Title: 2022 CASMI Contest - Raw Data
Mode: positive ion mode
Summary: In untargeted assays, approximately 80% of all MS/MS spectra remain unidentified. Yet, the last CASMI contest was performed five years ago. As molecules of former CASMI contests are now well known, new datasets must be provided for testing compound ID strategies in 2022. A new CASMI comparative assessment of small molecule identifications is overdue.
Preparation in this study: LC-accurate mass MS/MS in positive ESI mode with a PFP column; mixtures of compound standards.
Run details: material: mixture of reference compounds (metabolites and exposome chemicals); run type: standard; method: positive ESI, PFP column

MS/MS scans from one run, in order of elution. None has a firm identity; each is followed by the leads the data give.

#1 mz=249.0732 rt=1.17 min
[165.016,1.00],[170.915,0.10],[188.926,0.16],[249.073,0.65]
Ion C11H14NaO5+, likely [M+Na]+ of C11H14O5; structure open. Estimated probability 0.75.
Peaks:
- 165.016 = C6H6NaO4+ (C5H8O lost)
- 249.073 = C11H14NaO5+ (precursor)
Ranked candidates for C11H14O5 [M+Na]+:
- 2-(hydroxymethyl)-5-(oxan-2-yloxy)pyran-4-one, O=c1cc(CO)occ1OC1CCCCO1, p=0.22
- 5-hydroxy-2-(oxan-2-yloxymethyl)pyran-4-one, O=c1cc(COC2CCCCO2)occ1O, p=0.07
- none of these, p=0.71

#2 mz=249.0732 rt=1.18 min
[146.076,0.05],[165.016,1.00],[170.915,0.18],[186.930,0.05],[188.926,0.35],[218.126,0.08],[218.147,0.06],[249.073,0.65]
Ion C11H14NaO5+, likely [M+Na]+ of C11H14O5; structure open. Estimated probability 0.75.
Peaks:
- 165.016 = C6H6NaO4+ (C5H8O lost)
- 249.073 = C11H14NaO5+ (precursor)
Ranked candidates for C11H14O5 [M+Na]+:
- 2-(hydroxymethyl)-5-(oxan-2-yloxy)pyran-4-one, O=c1cc(CO)occ1OC1CCCCO1, p=0.22
- 5-hydroxy-2-(oxan-2-yloxymethyl)pyran-4-one, O=c1cc(COC2CCCCO2)occ1O, p=0.07
- none of these, p=0.71

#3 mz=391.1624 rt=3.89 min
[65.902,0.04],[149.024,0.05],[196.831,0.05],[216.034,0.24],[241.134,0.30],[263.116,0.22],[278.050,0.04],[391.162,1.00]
Tentatively Mitraphylline, COC(=O)C1=COC(C)C2CN3CCC4(C(=O)Nc5ccccc54)C3CC12 (C21H24N2O4, [M+Na]+). Estimated probability 0.62.
Peaks:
- 149.024 = C8H5O3+
- 241.134 = C15H17N2O+
- 263.116 = C15H16N2NaO+
- 391.162 = C21H24N2NaO4+ (precursor)
Ranked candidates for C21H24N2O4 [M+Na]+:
- Mitraphylline, COC(=O)C1=COC(C)C2CN3CCC4(C(=O)Nc5ccccc54)C3CC12, p=0.62
- none of these, p=0.38

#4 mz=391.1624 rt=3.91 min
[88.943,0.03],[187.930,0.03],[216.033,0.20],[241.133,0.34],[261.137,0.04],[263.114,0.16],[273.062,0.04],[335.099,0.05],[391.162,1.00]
Tentatively Mitraphylline, COC(=O)C1=COC(C)C2CN3CCC4(C(=O)Nc5ccccc54)C3CC12 (C21H24N2O4, [M+Na]+). Estimated probability 0.63.
Peaks:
- 241.133 = C15H17N2O+
- 261.137 = C16H18N2Na+
- 263.114 = C15H16N2NaO+
- 391.162 = C21H24N2NaO4+ (precursor)
Ranked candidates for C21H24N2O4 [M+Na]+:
- Mitraphylline, COC(=O)C1=COC(C)C2CN3CCC4(C(=O)Nc5ccccc54)C3CC12, p=0.63
- none of these, p=0.37

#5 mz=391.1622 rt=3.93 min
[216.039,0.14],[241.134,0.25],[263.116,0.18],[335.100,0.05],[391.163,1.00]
Tentatively Mitraphylline, COC(=O)C1=COC(C)C2CN3CCC4(C(=O)Nc5ccccc54)C3CC12 (C21H24N2O4, [M+Na]+). Estimated probability 0.64.
Peaks:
- 216.039 = C10H9NaO4+•
- 241.134 = C15H17N2O+
- 263.116 = C15H16N2NaO+
- 335.100 = C17H16N2NaO4+ (C4H8 lost)
- 391.163 = C21H24N2NaO4+ (precursor)
Ranked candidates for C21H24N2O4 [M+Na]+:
- Mitraphylline, COC(=O)C1=COC(C)C2CN3CCC4(C(=O)Nc5ccccc54)C3CC12, p=0.64
- none of these, p=0.36

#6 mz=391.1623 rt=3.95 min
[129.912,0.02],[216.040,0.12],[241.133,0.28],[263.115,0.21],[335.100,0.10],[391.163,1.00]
Tentatively Mitraphylline, COC(=O)C1=COC(C)C2CN3CCC4(C(=O)Nc5ccccc54)C3CC12 (C21H24N2O4, [M+Na]+). Class: Indolizidines. Estimated probability 0.64.
Peaks:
- 216.040 = C10H9NaO4+•
- 241.133 = C15H17N2O+
- 263.115 = C15H16N2NaO+
- 335.100 = C17H16N2NaO4+ (C4H8 lost)
- 391.163 = C21H24N2NaO4+ (precursor)
Ranked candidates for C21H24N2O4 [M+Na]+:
- Mitraphylline, COC(=O)C1=COC(C)C2CN3CCC4(C(=O)Nc5ccccc54)C3CC12, p=0.64
- none of these, p=0.36

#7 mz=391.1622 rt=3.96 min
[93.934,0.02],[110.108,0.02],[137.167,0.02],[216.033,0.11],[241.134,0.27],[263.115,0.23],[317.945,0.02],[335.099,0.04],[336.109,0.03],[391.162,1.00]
Tentatively Mitraphylline, COC(=O)C1=COC(C)C2CN3CCC4(C(=O)Nc5ccccc54)C3CC12 (C21H24N2O4, [M+Na]+). Estimated probability 0.63.
Peaks:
- 241.134 = C15H17N2O+
- 263.115 = C15H16N2NaO+
- 391.162 = C21H24N2NaO4+ (precursor)
Ranked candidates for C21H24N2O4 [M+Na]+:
- Mitraphylline, COC(=O)C1=COC(C)C2CN3CCC4(C(=O)Nc5ccccc54)C3CC12, p=0.63
- none of these, p=0.37

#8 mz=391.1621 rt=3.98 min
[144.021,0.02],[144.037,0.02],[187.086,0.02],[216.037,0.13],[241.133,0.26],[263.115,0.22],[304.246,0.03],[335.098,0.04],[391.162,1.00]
Tentatively Mitraphylline, COC(=O)C1=COC(C)C2CN3CCC4(C(=O)Nc5ccccc54)C3CC12 (C21H24N2O4, [M+Na]+). Estimated probability 0.63.
Peaks:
- 187.086 = C11H11N2O+
- 241.133 = C15H17N2O+
- 263.115 = C15H16N2NaO+
- 391.162 = C21H24N2NaO4+ (precursor)
Ranked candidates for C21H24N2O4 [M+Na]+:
- Mitraphylline, COC(=O)C1=COC(C)C2CN3CCC4(C(=O)Nc5ccccc54)C3CC12, p=0.63
- none of these, p=0.37

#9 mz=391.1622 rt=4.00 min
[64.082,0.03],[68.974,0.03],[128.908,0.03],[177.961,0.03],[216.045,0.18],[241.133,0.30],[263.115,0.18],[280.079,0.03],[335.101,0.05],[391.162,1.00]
Likely Mitraphylline, COC(=O)C1=COC(C)C2CN3CCC4(C(=O)Nc5ccccc54)C3CC12 (C21H24N2O4, [M+Na]+). Another ion of the same compound would help confirm this. Estimated probability 0.80.
Peaks:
- 241.133 = C15H17N2O+
- 263.115 = C15H16N2NaO+
- 335.101 = C17H16N2NaO4+ (C4H8 lost)
- 391.162 = C21H24N2NaO4+ (precursor)

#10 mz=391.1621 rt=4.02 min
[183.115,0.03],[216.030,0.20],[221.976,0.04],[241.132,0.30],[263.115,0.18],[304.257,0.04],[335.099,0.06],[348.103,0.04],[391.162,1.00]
Tentatively Mitraphylline, COC(=O)C1=COC(C)C2CN3CCC4(C(=O)Nc5ccccc54)C3CC12 (C21H24N2O4, [M+Na]+). Class: Indolizidines. Estimated probability 0.63.
Peaks:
- 241.132 = C15H17N2O+
- 263.115 = C15H16N2NaO+
- 335.099 = C17H16N2NaO4+ (C4H8 lost)
- 391.162 = C21H24N2NaO4+ (precursor)
Ranked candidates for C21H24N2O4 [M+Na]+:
- Mitraphylline, COC(=O)C1=COC(C)C2CN3CCC4(C(=O)Nc5ccccc54)C3CC12, p=0.63
- none of these, p=0.37

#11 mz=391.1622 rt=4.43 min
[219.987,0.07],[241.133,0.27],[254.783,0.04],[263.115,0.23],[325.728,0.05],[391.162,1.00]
Ion C21H24N2NaO4+, likely [M+Na]+ of C21H24N2O4; structure open. Estimated probability 0.73.
Peaks:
- 241.133 = C15H17N2O+
- 263.115 = C15H16N2NaO+
- 391.162 = C21H24N2NaO4+ (precursor)

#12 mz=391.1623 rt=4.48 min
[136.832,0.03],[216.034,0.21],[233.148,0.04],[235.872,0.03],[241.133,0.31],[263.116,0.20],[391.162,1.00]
The ion is C21H24N2NaO4+. A better scan would help confirm this. Estimated probability 0.93.
Peaks:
- 241.133 = C15H17N2O+
- 263.116 = C15H16N2NaO+
- 391.162 = C21H24N2NaO4+ (precursor)

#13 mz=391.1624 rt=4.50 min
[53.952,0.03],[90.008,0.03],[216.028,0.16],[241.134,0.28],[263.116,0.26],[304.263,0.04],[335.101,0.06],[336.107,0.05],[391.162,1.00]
Likely Mitraphylline, COC(=O)C1=COC(C)C2CN3CCC4(C(=O)Nc5ccccc54)C3CC12 or a close isomer (C21H24N2O4, [M+Na]+). Estimated probability 0.89.
Peaks:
- 216.028 = C11H6NO4+
- 241.134 = C15H17N2O+
- 263.116 = C15H16N2NaO+
- 335.101 = C17H16N2NaO4+ (C4H8 lost)
- 336.107 = C17H17N2NaO4+•
- 391.162 = C21H24N2NaO4+ (precursor)
Ranked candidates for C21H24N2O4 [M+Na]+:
- Mitraphylline, COC(=O)C1=COC(C)C2CN3CCC4(C(=O)Nc5ccccc54)C3CC12, p=0.45
- none of these, p=0.55

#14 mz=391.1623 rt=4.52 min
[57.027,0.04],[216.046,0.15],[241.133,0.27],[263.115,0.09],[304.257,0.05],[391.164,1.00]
Tentatively Mitraphylline, COC(=O)C1=COC(C)C2CN3CCC4(C(=O)Nc5ccccc54)C3CC12 (C21H24N2O4, [M+Na]+). Estimated probability 0.67.
Peaks:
- 241.133 = C15H17N2O+
- 263.115 = C15H16N2NaO+
- 391.164 = C21H24N2NaO4+ (precursor)
Ranked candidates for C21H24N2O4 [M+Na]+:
- Mitraphylline, COC(=O)C1=COC(C)C2CN3CCC4(C(=O)Nc5ccccc54)C3CC12, p=0.67
- none of these, p=0.33

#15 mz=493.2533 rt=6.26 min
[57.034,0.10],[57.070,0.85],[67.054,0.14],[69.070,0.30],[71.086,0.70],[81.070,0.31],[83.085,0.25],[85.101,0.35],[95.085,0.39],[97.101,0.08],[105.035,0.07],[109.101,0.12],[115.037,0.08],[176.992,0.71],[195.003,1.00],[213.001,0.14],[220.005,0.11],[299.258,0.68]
Likely the lipid LPG 15:0 (C21H43O9P, [M+Na]+). Estimated probability 0.89.
Peaks:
- 57.034 = C3H5O+
- 57.070 = C4H9+
- 67.054 = C5H7+
- 69.070 = C5H9+
- 71.086 = C5H11+
- 81.070 = C6H9+
- 83.085 = C6H11+
- 85.101 = C6H13+
- 95.085 = C7H11+
- 97.101 = C7H13+
- 109.101 = C8H13+
- 115.037 = C3H8NaO3+
- 176.992 = C3H7NaO5P+
- 195.003 = C3H9NaO6P+
- 299.258 = C18H35O3+
